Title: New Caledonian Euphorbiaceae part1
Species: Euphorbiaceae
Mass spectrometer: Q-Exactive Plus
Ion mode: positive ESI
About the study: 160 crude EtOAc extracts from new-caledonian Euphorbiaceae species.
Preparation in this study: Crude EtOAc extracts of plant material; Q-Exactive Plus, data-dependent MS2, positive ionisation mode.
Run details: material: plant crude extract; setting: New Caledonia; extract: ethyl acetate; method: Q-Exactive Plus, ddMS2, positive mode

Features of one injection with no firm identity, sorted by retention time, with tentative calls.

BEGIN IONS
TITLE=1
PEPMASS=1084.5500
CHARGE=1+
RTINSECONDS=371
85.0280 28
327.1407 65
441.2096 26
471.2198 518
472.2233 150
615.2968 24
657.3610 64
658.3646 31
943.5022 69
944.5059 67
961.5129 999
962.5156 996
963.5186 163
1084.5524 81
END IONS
Ion C56H84NaO19+, likely [M+Na]+ of C56H84O19; structure open. Likely class: Steroids and steroid derivatives. The selected precursor is its M+1 isotope peak. Confidence 0.91.

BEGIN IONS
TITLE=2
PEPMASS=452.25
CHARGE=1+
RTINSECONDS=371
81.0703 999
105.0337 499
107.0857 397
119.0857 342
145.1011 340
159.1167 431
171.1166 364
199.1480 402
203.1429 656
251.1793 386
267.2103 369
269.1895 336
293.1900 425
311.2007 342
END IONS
Tentative composition C28H35O5+. The selected precursor is its M+1 isotope peak. Confidence 0.74.

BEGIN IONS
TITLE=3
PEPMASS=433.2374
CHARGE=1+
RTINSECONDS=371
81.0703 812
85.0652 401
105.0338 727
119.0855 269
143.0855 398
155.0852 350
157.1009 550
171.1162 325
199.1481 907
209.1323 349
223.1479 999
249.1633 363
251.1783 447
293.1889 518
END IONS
By mass alone: 157.1009 C12H13+, 155.0852 C12H11+, 143.0855 C11H11+, 119.0855 C9H11+, 85.0652 C5H9O+, 81.0703 C6H9+.

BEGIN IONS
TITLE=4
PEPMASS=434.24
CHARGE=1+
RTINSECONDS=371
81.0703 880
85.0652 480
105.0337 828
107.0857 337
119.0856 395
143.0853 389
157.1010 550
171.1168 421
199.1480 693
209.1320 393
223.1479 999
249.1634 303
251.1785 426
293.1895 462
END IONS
Tentative composition C28H33O4+. The selected precursor is its M+1 isotope peak. Confidence 0.68.

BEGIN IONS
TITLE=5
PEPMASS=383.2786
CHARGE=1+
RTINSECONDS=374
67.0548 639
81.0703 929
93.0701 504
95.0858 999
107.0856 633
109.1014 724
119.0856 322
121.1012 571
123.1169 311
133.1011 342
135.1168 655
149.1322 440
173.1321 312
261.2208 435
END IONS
By mass alone: 173.1321 C13H17+, 149.1322 C11H17+, 123.1169 C9H15+, 119.0856 C9H11+, 109.1014 C8H13+, 107.0856 C8H11+, 95.0858 C7H11+, 93.0701 C7H9+, 81.0703 C6H9+, 67.0548 C5H7+.

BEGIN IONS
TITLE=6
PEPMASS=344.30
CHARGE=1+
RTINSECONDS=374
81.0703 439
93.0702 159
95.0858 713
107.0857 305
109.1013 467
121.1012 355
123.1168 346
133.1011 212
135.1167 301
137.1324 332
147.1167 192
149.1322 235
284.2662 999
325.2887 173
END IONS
By mass alone: 137.1324 C10H17+, 123.1168 C9H15+, 109.1013 C8H13+, 107.0857 C8H11+, 95.0858 C7H11+, 93.0702 C7H9+, 81.0703 C6H9+.

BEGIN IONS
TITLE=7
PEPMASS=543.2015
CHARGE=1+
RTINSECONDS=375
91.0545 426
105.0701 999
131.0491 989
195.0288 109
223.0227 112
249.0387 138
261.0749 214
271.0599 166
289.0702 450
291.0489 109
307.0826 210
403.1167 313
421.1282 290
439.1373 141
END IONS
By mass alone: 105.0701 C8H9+, 91.0545 C7H7+. Possible markers: 91.0545 (benzyl or tropylium).

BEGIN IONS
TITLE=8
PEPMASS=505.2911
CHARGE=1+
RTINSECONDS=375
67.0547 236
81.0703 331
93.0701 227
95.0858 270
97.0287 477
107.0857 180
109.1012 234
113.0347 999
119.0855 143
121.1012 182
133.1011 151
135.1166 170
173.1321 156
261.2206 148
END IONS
By mass alone: 173.1321 C13H17+, 119.0855 C9H11+, 113.0347 C4H5N2O2+, 109.1012 C8H13+, 107.0857 C8H11+, 97.0287 C5H5O2+, 95.0858 C7H11+, 93.0701 C7H9+, 81.0703 C6H9+, 67.0547 C5H7+.

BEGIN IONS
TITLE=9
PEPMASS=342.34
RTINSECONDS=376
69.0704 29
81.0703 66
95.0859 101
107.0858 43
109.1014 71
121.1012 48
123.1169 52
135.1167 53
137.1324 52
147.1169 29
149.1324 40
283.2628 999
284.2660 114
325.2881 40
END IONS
By mass alone: 137.1324 C10H17+, 123.1169 C9H15+, 109.1014 C8H13+, 95.0859 C7H11+, 81.0703 C6H9+.

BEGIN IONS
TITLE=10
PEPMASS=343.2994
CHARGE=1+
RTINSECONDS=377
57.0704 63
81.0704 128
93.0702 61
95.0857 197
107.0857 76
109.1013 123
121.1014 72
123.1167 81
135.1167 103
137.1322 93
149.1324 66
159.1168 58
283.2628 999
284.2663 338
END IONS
By mass alone: 149.1324 C11H17+, 137.1322 C10H17+, 123.1167 C9H15+, 109.1013 C8H13+, 107.0857 C8H11+, 95.0857 C7H11+, 93.0702 C7H9+, 81.0704 C6H9+, 57.0704 C4H9+.

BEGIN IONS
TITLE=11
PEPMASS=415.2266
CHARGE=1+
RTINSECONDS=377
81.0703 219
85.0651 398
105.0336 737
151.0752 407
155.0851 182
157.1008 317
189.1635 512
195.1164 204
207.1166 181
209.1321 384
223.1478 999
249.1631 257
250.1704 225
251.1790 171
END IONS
By mass alone: 157.1008 C12H13+, 155.0851 C12H11+, 85.0651 C5H9O+, 81.0703 C6H9+.

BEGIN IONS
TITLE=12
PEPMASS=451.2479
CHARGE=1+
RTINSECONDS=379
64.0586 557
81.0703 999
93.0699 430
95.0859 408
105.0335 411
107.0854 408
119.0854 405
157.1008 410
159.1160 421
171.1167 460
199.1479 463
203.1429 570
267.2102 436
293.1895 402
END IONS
By mass alone: 171.1167 C13H15+, 157.1008 C12H13+, 119.0854 C9H11+, 107.0854 C8H11+, 95.0859 C7H11+, 93.0699 C7H9+, 81.0703 C6H9+.

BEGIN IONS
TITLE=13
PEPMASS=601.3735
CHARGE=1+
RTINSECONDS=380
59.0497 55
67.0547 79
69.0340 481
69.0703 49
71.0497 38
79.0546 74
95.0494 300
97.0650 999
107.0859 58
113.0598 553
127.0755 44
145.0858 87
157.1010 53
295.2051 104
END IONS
By mass alone: 157.1010 C12H13+, 113.0598 C6H9O2+, 107.0859 C8H11+, 97.0650 C6H9O+, 95.0494 C6H7O+, 79.0546 C6H7+, 69.0340 C4H5O+, 67.0547 C5H7+, 59.0497 C3H7O+.

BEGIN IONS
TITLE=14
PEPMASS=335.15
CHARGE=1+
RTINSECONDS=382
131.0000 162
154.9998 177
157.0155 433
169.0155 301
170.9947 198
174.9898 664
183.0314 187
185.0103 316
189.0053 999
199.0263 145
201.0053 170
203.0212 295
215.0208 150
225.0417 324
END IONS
Probably not a sample metabolite as such: nickel adduct ion, NiC16H27N3O+. Confidence 0.84.

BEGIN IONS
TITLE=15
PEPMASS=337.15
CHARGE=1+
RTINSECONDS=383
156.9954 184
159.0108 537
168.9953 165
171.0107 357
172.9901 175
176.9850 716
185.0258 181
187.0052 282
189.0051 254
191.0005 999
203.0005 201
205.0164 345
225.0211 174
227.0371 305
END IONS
Unknown.

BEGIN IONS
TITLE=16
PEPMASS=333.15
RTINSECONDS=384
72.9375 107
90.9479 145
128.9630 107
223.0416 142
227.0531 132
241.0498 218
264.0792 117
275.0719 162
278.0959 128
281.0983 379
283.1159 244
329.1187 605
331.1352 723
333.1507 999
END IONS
No annotation.

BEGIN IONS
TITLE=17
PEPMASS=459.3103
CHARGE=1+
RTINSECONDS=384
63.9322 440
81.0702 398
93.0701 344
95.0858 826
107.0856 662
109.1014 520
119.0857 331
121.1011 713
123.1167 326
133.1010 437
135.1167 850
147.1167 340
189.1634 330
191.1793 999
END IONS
By mass alone: 123.1167 C9H15+, 119.0857 C9H11+, 109.1014 C8H13+, 107.0856 C8H11+, 95.0858 C7H11+, 93.0701 C7H9+, 81.0702 C6H9+.

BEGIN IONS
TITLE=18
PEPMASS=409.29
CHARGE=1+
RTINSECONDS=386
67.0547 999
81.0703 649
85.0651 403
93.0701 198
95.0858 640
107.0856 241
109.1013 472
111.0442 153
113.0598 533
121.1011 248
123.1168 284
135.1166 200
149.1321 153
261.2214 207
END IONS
By mass alone: 149.1321 C11H17+, 123.1168 C9H15+, 113.0598 C6H9O2+, 111.0442 C6H7O2+, 109.1013 C8H13+, 107.0856 C8H11+, 95.0858 C7H11+, 93.0701 C7H9+, 85.0651 C5H9O+, 81.0703 C6H9+, 67.0547 C5H7+.

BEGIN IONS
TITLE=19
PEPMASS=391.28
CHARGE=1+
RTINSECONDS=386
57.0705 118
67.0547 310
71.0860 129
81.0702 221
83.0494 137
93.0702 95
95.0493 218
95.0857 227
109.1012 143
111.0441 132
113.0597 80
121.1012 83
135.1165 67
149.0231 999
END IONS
By mass alone: 113.0597 C6H9O2+, 111.0441 C6H7O2+, 109.1012 C8H13+, 95.0857 C7H11+, 95.0493 C6H7O+, 93.0702 C7H9+, 83.0494 C5H7O+, 81.0702 C6H9+, 71.0860 C5H11+, 67.0547 C5H7+, 57.0705 C4H9+. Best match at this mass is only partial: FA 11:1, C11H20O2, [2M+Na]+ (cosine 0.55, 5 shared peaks).

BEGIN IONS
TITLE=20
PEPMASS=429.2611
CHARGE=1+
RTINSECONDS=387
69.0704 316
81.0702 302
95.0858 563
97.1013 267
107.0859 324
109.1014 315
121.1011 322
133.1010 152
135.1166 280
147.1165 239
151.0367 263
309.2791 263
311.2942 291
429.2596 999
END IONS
By mass alone: 109.1014 C8H13+, 107.0859 C8H11+, 97.1013 C7H13+, 95.0858 C7H11+, 81.0702 C6H9+, 69.0704 C5H9+.

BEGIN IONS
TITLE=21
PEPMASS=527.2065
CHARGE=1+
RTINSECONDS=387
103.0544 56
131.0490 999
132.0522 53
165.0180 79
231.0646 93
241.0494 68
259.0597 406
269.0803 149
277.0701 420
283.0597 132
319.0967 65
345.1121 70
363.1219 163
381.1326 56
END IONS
By mass alone: 103.0544 C8H7+.

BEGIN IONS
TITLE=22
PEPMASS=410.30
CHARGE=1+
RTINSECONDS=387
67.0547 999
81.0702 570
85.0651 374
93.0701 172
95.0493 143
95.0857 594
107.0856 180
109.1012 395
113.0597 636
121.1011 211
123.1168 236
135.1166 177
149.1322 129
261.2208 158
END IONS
By mass alone: 149.1322 C11H17+, 123.1168 C9H15+, 113.0597 C6H9O2+, 109.1012 C8H13+, 107.0856 C8H11+, 95.0857 C7H11+, 95.0493 C6H7O+, 93.0701 C7H9+, 85.0651 C5H9O+, 81.0702 C6H9+, 67.0547 C5H7+.

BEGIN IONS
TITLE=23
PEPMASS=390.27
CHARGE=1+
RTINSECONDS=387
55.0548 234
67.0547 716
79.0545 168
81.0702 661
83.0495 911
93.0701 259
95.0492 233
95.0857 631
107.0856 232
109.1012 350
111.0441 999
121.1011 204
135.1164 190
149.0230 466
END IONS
By mass alone: 111.0441 C6H7O2+, 109.1012 C8H13+, 107.0856 C8H11+, 95.0857 C7H11+, 95.0492 C6H7O+, 93.0701 C7H9+, 83.0495 C5H7O+, 81.0702 C6H9+, 79.0545 C6H7+, 67.0547 C5H7+, 55.0548 C4H7+.

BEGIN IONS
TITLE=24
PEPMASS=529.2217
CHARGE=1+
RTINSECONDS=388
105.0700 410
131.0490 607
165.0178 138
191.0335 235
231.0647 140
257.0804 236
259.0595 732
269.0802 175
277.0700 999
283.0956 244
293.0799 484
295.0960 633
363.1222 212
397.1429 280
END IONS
By mass alone: 105.0700 C8H9+.

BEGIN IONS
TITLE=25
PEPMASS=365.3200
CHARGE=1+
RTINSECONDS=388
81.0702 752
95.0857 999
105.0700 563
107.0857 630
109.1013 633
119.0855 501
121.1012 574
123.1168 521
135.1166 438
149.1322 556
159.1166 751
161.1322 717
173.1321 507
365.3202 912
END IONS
By mass alone: 173.1321 C13H17+, 161.1322 C12H17+, 149.1322 C11H17+, 123.1168 C9H15+, 119.0855 C9H11+, 109.1013 C8H13+, 107.0857 C8H11+, 105.0700 C8H9+, 95.0857 C7H11+, 81.0702 C6H9+.

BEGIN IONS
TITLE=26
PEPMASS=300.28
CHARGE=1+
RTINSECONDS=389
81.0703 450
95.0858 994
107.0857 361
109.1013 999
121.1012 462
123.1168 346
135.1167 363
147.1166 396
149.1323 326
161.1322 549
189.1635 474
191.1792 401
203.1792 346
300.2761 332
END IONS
By mass alone: 95.0858 C7H11+, 81.0703 C6H9+.

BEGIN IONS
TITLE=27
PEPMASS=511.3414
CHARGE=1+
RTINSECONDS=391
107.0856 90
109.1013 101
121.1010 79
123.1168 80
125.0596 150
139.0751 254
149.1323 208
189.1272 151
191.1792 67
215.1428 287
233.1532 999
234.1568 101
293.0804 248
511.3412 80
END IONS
By mass alone: 149.1323 C11H17+, 125.0596 C7H9O2+, 123.1168 C9H15+, 109.1013 C8H13+, 107.0856 C8H11+.

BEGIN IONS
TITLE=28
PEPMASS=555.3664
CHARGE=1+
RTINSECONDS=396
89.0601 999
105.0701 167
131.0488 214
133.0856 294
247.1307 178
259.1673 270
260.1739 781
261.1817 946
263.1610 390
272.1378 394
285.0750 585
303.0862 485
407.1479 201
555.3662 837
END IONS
By mass alone: 105.0701 C8H9+, 89.0601 C4H9O2+. Possible markers: 89.0601 (polyethylene glycol unit).

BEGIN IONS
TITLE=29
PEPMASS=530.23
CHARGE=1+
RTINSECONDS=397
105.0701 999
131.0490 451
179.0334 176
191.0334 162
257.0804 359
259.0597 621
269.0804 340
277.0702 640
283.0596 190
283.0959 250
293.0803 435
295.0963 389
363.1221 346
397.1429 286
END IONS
By mass alone: 105.0701 C8H9+.
